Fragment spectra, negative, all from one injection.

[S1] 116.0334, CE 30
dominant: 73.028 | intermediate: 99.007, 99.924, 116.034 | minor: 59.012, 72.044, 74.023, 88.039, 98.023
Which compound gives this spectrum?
Neutral losses: NH3 to 99.007, HNCO to 73.028. RT 118 s.

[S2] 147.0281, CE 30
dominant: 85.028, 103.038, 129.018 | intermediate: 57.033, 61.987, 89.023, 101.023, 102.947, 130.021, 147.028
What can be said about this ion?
Neutral losses: H2O to 129.018, CO2 to 103.038, CH2O2 to 101.023. RT 119 s.

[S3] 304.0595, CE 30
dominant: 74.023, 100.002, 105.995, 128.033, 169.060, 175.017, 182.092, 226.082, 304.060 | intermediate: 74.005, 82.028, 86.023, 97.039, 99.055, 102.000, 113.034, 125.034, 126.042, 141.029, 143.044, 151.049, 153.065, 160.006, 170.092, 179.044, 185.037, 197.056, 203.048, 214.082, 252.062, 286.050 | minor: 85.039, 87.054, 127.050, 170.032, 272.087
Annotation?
Likely formula C10H15N3O6S ([M-H]-, ion C10H14N3O6S-). RT 119 s.

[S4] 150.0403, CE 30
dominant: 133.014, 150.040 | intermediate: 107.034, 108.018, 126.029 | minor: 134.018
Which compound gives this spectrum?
Neutral losses: NH3 to 133.014. RT 120 s.

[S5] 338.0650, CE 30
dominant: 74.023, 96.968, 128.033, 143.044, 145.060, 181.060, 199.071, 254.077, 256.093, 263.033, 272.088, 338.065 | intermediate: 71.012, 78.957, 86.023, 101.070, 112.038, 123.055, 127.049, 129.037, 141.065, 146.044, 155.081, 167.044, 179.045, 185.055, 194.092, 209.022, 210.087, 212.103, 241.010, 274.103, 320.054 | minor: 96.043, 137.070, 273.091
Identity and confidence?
Ion formula C10H16N3O8S-; adduct and structure open. RT 120 s.

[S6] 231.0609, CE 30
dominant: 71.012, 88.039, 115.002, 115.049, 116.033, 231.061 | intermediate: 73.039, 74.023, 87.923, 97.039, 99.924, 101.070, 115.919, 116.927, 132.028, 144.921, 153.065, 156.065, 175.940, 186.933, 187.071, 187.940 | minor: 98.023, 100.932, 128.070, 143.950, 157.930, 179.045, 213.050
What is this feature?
Best ion formula, uncertain: C8H11N2O6-. RT 121 s.

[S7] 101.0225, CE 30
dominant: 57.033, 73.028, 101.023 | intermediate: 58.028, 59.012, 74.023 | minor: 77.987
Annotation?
Neutral losses: CO to 73.028, C2H2O to 59.012, CO2 to 57.033. RT 121 s.

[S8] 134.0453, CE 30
dominant: 134.045 [precursor] | intermediate: 92.023, 107.034 [C3H7O4- (loss of HCN)] | minor: 108.038
What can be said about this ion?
Ion formula C4H8NO4-; adduct and structure open. This scan alone may not settle the call. RT 121 s.

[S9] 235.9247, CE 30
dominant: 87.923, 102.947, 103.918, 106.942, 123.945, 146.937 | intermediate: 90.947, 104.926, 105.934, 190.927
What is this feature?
Likely inorganic or metal-containing ion. RT 122 s.

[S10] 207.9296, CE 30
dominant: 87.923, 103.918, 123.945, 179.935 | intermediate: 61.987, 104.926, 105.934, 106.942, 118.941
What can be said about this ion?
Likely inorganic or metal-containing ion. RT 122 s.

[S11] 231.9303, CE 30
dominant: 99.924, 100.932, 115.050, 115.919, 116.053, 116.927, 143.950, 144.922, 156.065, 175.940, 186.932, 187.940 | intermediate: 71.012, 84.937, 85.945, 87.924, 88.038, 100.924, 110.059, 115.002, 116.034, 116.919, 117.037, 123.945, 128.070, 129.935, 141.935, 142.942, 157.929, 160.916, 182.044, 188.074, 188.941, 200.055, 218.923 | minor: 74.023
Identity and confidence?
Likely inorganic or metal-containing ion. RT 123 s.

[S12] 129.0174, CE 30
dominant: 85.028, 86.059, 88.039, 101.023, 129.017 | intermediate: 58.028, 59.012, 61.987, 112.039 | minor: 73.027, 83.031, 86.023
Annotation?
Neutral losses: CO to 101.023, CO2 to 85.028. The spectrum may be mixed. RT 124 s.

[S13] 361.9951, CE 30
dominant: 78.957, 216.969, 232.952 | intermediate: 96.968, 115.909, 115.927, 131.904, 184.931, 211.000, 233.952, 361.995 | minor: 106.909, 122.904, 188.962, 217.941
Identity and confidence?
Likely inorganic or metal-containing ion. RT 125 s.

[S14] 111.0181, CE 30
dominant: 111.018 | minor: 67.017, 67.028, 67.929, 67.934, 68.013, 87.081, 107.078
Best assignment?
Neutral losses: HNCO to 68.013, CO2 to 67.028. RT 126 s.

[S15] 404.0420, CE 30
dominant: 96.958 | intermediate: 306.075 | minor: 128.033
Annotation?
Candidate ion formulas, none certain: C19H15FNO4S2- 0.70. If right, neutral C19H16FNO4S2, [M-H]-. RT 126 s.

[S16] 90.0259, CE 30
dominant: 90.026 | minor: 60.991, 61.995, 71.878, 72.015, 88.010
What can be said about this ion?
Neutral losses: H2O to 72.015, C2H4 to 61.995. RT 127 s.

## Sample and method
Organism: Homo sapiens
Run details: method: negative mode, HSS T3 reversed phase; treatment: nicotinamide 10 mM for 6 h, then pyruvate deprivation; material: colorectal cancer cells; strain: RKO; genotype: SIRT3 knockdown (shSIRT3); time: 72 h pyruvate deprivation
Study: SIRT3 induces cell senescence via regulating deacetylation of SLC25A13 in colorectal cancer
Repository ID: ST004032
